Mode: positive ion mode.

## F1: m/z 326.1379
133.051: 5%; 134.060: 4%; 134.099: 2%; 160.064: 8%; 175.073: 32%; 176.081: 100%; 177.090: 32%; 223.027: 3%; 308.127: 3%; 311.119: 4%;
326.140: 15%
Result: Tentative composition C15H16N7O2+. Estimated probability 0.67. Retention time: 171 s.
Peaks: 133.051 = C6H5N4+ (C9H11N3O2 lost) | 175.073 = C7H7N6+ (C8H9NO2 lost) | 176.081 = C9H10N3O+ (C6H6N4O lost)
Possible structures for C15H15N7O2 [M+H]+ (probability): CN(Cc1cnc2nc(N)nc(N)c2n1)c1ccc(C(=O)O)cc1, p=0.21 | something else, p=0.79

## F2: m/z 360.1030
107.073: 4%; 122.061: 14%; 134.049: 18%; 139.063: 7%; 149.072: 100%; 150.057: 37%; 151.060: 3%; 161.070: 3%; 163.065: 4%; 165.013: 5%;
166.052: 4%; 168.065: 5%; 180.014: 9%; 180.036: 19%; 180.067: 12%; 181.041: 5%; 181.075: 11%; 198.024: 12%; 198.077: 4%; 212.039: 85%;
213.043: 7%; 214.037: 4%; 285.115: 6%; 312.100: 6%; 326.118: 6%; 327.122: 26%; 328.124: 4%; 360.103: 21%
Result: C17H17N3O4S, seen as [M+H]+; assigned to Omeprazole sulfide 5-carboxylic acid, COc1ccc2nc(SCc3ncc(C(=O)O)c(OC)c3C)[nH]c2c1. Likely class: Benzimidazoles. Estimated probability 0.91. Retention time: 184 s.
Peaks: 166.052 = C5H12NO3S+ (C12H6N2O lost) | 168.065 = C8H10NO3+ (piece *c1ncc(C(=O)O)c(OC)c1C) | 181.075 = C12H9N2+ (C5H9NO4S lost) | 360.103 = precursor
Possible structures for C17H17N3O4S [M+H]+ (probability): Omeprazole sulfide 5-carboxylic acid, COc1ccc2nc(SCc3ncc(C(=O)O)c(OC)c3C)[nH]c2c1, p=0.91 | something else, p=0.09

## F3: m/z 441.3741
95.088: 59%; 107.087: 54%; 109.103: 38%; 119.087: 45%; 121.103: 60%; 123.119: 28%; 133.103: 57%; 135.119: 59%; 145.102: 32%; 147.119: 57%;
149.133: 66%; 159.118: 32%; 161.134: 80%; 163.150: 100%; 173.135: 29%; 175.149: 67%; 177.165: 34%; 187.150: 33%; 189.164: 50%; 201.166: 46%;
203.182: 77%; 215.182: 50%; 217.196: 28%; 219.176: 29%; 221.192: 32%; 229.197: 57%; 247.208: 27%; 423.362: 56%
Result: Composition C30H49O2+; not identified further. A better scan would help confirm this. Retention time: 434 s.

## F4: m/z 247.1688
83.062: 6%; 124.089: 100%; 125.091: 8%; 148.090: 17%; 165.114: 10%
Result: Composition C12H19N6+; not identified further. A better scan would help confirm this. Much of the strong signal is not assigned to this ion. Retention time: 729 s.

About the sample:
Organism: Homo sapiens
Mass spectrometer: impact
Treatment: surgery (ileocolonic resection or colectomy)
Clinical group: ulcerative colitis
Material: feces
Title: SEED Grants - IBD Fecal
